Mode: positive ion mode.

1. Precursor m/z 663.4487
427.061|1.52
439.201|12.94 "C26H32O4P+"
495.263|100.00 "C30H40O4P+"
551.326|62.94 "C34H48O4P+"
607.388|16.30 "C38H56O4P+ loss of C4H8"
663.451|1.93 "precursor"
Result: [M+H]+ of C42H63O4P, probably Tris(2,4-di-tert-butylphenyl)phosphate, CC(C)(C)c1ccc(OP(=O)(Oc2ccc(C(C)(C)C)cc2C(C)(C)C)Oc2ccc(C(C)(C)C)cc2C(C)(C)C)c(C(C)(C)C)c1. (p = 0.80). RT = 4664 s.
Chance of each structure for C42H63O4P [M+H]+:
Tris(2,4-di-tert-butylphenyl)phosphate, CC(C)(C)c1ccc(OP(=O)(Oc2ccc(C(C)(C)C)cc2C(C)(C)C)Oc2ccc(C(C)(C)C)cc2C(C)(C)C)c(C(C)(C)C)c1, p=0.80
tris(3,5-ditert-butylphenyl) phosphate, CC(C)(C)c1cc(OP(=O)(Oc2cc(C(C)(C)C)cc(C(C)(C)C)c2)Oc2cc(C(C)(C)C)cc(C(C)(C)C)c2)cc(C(C)(C)C)c1, p=0.04
not listed, p=0.16

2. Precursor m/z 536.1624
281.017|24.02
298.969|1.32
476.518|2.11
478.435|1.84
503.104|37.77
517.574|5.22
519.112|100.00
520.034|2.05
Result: Reads as siloxane background ion. This scan alone may not settle the call. (p = 0.93). RT = 4718 s

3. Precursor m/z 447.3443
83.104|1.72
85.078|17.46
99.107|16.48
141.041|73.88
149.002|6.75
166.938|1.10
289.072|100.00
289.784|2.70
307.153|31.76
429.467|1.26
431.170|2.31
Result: Tentative composition C28H47O4+. This scan alone may not settle the call. Some main peaks are unassigned, so the spectrum may be mixed. RT = 4740 s

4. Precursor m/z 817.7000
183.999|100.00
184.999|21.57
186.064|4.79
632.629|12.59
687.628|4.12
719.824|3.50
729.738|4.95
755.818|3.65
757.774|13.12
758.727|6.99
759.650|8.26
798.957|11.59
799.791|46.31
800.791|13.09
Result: Tentative composition C47H96N2O6P+. The selected precursor is its M+2 isotope peak. RT = 4836 s

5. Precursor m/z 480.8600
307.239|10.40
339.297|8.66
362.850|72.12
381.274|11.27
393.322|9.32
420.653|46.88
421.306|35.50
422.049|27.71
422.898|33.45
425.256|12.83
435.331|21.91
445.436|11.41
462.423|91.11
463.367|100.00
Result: Reads as inorganic or metal-containing ion. This scan alone may not settle the call. (p = 0.78). RT = 4858 s

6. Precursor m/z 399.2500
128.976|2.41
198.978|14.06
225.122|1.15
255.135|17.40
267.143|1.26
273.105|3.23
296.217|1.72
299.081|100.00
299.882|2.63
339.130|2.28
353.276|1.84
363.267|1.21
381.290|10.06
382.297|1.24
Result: Composition C18H40O7P+; not identified further. This scan alone may not settle the call. Some main peaks are unassigned, so the spectrum may be mixed. RT = 4814 s

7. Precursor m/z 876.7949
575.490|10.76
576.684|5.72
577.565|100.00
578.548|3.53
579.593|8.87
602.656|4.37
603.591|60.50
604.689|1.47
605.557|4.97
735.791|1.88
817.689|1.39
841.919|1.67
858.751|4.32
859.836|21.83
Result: Composition C55H106NO6+; not identified further. This scan alone may not settle the call. RT = 4729 s

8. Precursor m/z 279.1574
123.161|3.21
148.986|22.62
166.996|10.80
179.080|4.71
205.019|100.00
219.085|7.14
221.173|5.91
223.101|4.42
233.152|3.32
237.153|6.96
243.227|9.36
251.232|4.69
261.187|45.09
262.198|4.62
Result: Composition C16H23O4+; not identified further. This scan alone may not settle the call. Some main peaks are unassigned, so the spectrum may be mixed. RT = 4874 s

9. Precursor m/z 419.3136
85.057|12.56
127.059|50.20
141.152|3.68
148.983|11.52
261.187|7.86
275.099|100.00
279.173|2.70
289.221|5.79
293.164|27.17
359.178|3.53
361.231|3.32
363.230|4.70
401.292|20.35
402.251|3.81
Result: Tentative composition C26H43O4+. This scan alone may not settle the call. Some main peaks are unassigned, so the spectrum may be mixed. RT = 4804 s

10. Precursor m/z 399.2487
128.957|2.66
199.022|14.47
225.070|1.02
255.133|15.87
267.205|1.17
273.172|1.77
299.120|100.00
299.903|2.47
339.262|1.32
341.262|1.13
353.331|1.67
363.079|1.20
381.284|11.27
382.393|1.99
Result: Composition C18H40O7P+; not identified further. This scan alone may not settle the call. Some main peaks are unassigned, so the spectrum may be mixed. RT = 4645 s

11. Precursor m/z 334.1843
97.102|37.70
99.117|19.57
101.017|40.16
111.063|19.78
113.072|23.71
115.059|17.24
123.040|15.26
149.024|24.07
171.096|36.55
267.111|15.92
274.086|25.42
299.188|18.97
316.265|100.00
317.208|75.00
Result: Not annotated. RT = 4860 s

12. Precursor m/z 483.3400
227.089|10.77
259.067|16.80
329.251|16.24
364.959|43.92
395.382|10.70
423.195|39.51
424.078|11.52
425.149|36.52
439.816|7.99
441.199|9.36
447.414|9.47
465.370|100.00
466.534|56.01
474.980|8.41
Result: Tentative composition C29H48NaO4+. This ion alone may not settle the call. RT = 4676 s

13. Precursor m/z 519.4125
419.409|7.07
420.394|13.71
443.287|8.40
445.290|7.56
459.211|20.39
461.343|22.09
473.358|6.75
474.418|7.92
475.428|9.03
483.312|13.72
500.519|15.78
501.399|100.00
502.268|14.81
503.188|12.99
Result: Tentative composition C31H55N2O4+. RT = 4671 s

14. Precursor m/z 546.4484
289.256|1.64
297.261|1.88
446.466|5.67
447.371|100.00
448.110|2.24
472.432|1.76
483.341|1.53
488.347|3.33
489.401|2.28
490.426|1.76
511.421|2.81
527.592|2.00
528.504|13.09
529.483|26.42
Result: Tentative composition C34H60NO4+. This scan alone may not settle the call. RT = 4878 s

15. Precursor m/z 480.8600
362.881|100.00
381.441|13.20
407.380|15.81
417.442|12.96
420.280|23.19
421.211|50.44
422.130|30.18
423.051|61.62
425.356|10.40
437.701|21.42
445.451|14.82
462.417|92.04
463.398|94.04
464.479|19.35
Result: Reads as inorganic or metal-containing ion. This scan alone may not settle the call. (p = 0.78). RT = 4734 s

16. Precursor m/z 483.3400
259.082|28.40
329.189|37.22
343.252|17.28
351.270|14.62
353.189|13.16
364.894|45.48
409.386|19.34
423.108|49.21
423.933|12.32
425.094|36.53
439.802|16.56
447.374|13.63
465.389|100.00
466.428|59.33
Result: Tentative composition C29H48NaO4+. This scan alone may not settle the call. RT = 4795 s

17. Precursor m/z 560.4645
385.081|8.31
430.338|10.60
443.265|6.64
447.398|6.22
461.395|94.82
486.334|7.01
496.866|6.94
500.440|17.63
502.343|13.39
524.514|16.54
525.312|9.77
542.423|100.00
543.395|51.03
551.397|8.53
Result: Tentative composition C35H62NO4+. This scan alone may not settle the call. RT = 4806 s

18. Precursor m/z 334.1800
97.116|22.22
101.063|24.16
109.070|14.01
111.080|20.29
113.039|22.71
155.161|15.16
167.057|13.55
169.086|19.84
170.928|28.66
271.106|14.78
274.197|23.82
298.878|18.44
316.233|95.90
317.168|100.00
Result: Low-mass fragments fit 113.039 C9H5+, 111.080 C7H11O+. RT = 4773 s

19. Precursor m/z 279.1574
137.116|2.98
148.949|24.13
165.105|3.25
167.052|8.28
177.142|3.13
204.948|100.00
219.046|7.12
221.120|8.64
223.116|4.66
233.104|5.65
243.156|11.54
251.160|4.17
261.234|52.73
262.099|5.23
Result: Composition C16H23O4+; not identified further. This scan alone may not settle the call. Some main peaks are unassigned, so the spectrum may be mixed. RT = 4692 s

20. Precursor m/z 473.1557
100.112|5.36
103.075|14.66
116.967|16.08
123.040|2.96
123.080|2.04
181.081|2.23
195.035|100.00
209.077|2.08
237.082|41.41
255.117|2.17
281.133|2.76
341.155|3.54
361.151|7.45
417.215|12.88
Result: Low-mass fragments fit 103.075 C5H11O2+, 100.112 C6H14N+. RT = 4695 s

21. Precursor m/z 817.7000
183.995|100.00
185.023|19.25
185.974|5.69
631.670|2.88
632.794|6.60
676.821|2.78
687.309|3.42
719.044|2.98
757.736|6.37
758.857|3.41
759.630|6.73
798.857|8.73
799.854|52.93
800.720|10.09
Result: Tentative composition C47H96N2O6P+. The selected precursor is its M+2 isotope peak. RT = 4644 s

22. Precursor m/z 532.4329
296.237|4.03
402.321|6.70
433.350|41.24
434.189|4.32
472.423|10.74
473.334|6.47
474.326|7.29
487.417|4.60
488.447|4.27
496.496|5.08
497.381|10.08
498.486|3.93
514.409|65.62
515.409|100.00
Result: Tentative composition C33H58NO4+. RT = 4764 s

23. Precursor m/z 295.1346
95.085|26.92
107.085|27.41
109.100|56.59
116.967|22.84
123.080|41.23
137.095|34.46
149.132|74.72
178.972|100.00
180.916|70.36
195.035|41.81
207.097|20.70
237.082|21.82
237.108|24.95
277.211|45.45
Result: Low-mass fragments fit 149.132 C11H17+, 137.095 C9H13O+, 123.080 C8H11O+, 109.100 C8H13+, 107.085 C8H11+, 95.085 C7H11+. RT = 4880 s

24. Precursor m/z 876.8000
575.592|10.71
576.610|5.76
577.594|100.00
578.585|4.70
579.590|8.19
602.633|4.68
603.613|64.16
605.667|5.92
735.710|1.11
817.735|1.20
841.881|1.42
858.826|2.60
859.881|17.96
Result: Tentative composition C55H106NO6+. This scan alone may not settle the call. RT = 4668 s

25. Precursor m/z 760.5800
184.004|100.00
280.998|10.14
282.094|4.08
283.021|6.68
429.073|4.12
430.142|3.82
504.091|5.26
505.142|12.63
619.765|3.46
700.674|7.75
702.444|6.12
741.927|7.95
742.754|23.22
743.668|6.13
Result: Composition C42H83NO8P+; not identified further. This scan alone may not settle the call. RT = 4722 s

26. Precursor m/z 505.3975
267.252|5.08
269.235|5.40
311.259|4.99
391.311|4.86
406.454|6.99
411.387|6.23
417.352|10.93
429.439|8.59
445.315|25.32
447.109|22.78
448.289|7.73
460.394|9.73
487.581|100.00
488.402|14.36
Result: Tentative composition C30H53N2O4+. This scan alone may not settle the call. RT = 4770 s

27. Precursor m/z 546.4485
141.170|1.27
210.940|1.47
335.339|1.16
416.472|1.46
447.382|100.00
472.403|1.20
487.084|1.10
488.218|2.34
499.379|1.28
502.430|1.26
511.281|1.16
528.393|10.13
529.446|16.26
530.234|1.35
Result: Formula candidates: C34H60NO4+, score 0.65. RT = 4755 s

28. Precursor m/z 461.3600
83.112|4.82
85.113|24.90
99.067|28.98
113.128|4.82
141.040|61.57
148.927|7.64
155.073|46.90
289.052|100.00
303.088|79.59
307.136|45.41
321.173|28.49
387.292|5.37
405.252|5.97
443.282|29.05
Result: Composition C29H49O4+; not identified further. This scan alone may not settle the call. Some main peaks are unassigned, so the spectrum may be mixed. RT = 4741 s

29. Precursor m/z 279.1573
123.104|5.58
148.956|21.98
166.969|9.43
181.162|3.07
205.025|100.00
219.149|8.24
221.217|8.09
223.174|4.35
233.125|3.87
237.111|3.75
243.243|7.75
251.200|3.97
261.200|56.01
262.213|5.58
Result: Composition C16H23O4+; not identified further. This scan alone may not settle the call. Some main peaks are unassigned, so the spectrum may be mixed. RT = 4752 s

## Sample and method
Source: Mus musculus
Instrument: LTQ Orbitrap Velos
Preparation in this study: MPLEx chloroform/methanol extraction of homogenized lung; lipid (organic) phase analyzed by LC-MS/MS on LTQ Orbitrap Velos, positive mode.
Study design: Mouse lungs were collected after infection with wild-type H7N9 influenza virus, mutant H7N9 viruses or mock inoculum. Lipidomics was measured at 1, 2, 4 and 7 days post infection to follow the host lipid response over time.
Time: 2 days
Method: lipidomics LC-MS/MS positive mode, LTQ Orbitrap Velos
Material: lung
Dataset: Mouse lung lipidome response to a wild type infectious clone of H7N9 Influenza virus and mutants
Tags: omics, lipidomics, H7N9
Repository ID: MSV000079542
